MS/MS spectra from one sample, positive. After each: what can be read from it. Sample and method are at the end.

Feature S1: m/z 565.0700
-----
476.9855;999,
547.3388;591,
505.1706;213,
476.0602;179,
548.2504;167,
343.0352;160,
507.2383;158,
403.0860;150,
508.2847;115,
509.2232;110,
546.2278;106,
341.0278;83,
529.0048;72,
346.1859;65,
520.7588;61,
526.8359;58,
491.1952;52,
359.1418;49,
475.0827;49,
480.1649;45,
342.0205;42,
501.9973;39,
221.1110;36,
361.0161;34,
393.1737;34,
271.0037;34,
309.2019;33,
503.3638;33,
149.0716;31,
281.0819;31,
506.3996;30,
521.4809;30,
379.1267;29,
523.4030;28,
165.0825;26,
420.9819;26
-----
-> Reads as siloxane background ion. A better scan would help confirm this. Observed at 14.2 min.

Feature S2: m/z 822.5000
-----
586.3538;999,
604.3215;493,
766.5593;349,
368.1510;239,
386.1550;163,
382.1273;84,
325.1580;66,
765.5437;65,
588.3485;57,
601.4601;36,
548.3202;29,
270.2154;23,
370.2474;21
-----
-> Ion formula probably C44H72NO13+. Observed at 13.7 min.
Fragment ions: 325.1580 C24H21O+ | 368.1510 C21H22NO5+ | 382.1273 C21H20NO6+ | 386.1550 C28H20NO+

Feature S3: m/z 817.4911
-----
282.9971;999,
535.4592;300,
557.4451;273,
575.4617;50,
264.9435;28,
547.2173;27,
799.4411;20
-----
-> Ion C40H75NaO13P+, likely [M+Na]+ of C40H75O13P; structure open. A better scan would help confirm this. Observed at 13.6 min.

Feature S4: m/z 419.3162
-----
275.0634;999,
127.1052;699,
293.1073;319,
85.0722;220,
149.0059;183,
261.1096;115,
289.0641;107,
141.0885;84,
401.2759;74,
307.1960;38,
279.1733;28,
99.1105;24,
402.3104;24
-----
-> Ion formula probably C26H43O4+. A better scan would help confirm this. Some main peaks are unassigned, so the spectrum may be mixed. Observed at 13.6 min.

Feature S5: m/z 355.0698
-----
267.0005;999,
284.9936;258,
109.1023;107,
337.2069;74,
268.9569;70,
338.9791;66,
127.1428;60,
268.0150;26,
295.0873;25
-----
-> Reads as siloxane background ion. A better scan would help confirm this. Observed at 13.8 min.

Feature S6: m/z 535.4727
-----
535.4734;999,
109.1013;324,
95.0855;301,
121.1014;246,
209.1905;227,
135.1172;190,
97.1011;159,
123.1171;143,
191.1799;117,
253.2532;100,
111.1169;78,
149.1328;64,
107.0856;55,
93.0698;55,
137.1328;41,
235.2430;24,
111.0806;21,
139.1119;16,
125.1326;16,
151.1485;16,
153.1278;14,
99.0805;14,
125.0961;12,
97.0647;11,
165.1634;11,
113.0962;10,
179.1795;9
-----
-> Ion formula probably C34H63O4+. Observed at 13.5 min.
Fragment ions: 93.0698 C7H9+ | 95.0855 C7H11+ | 97.1011 C7H13+ | 99.0805 C6H11O+ | 107.0856 C8H11+ | 109.1013 C8H13+ | 111.0806 C7H11O+ | 111.1169 C8H15+ | 121.1014 C9H13+ | 123.1171 C9H15+ | 125.1326 C9H17+ | 135.1172 C10H15+ | 137.1328 C10H17+ | 139.1119 C9H15O+ | 149.1328 C11H17+ | 151.1485 C11H19+ | 153.1278 C10H17O+ | 191.1799 C14H23+ | 209.1905 C14H25O+ | 235.2430 C17H31+ | 253.2532 C17H33O+ | 535.4734 C34H63O4+ (precursor)

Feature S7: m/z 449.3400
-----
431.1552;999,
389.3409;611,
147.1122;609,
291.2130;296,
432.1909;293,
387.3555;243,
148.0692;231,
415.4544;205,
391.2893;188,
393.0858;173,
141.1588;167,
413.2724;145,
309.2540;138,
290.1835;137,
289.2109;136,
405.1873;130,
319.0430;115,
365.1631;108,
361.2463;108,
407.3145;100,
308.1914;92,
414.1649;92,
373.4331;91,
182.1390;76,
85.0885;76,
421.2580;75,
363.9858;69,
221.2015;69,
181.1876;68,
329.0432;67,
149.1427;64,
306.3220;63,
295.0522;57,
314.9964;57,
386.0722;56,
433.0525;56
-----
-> Ion formula probably C26H45N2O4+. A better scan would help confirm this. Some main peaks are unassigned, so the spectrum may be mixed. Observed at 13.4 min.

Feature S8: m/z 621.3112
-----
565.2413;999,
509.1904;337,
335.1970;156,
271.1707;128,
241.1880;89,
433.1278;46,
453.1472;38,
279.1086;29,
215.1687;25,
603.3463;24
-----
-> Composition C33H51O7P2+; not identified further. A better scan would help confirm this. Some main peaks are unassigned, so the spectrum may be mixed. Observed at 13.5 min.

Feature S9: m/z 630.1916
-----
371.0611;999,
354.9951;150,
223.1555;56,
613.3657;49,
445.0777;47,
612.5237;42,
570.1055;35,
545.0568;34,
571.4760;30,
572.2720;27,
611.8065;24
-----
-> Reads as siloxane background ion. A better scan would help confirm this. Observed at 13.3 min.

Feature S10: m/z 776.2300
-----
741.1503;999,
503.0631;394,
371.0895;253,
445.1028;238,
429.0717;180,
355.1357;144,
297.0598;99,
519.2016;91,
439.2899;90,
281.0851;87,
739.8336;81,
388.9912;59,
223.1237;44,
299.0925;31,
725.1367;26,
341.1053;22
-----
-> Reads as siloxane background ion. A better scan would help confirm this. Observed at 13.7 min.

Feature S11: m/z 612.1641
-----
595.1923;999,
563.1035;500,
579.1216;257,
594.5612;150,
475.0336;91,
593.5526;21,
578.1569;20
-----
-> Reads as siloxane background ion. A better scan would help confirm this. Observed at 14.0 min.

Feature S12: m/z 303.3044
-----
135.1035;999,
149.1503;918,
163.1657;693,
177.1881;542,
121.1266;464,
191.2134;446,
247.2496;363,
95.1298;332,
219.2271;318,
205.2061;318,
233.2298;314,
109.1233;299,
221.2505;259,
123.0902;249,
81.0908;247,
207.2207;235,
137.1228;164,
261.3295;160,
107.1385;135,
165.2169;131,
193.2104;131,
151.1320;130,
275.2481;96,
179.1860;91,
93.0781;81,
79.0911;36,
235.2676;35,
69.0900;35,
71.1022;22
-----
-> Composition C22H39+; not identified further. A better scan would help confirm this. Some main peaks are unassigned, so the spectrum may be mixed. Observed at 13.8 min.

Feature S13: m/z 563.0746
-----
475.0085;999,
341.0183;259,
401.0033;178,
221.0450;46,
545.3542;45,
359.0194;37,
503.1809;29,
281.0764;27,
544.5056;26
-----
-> Reads as siloxane background ion. A better scan would help confirm this. Observed at 14.1 min.

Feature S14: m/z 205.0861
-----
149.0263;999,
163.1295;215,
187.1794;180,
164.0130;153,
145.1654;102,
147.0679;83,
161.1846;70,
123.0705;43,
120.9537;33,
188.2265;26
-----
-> Ion formula probably C12H13O3+. A better scan would help confirm this. Some main peaks are unassigned, so the spectrum may be mixed. Observed at 14.2 min.

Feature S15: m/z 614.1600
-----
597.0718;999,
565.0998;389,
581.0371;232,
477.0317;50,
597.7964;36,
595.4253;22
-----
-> Reads as siloxane background ion. A better scan would help confirm this. Observed at 14.1 min.

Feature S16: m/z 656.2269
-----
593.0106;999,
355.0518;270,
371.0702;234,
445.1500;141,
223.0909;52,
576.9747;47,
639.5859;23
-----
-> Reads as siloxane background ion. A better scan would help confirm this. Observed at 14.1 min.

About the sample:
Organism: Homo sapiens
Mass spectrometer: LTQ Velos ETD
Method: LC-MS/MS lipidomics, positive mode
Clinical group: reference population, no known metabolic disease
Material: cerebrospinal fluid
Dataset: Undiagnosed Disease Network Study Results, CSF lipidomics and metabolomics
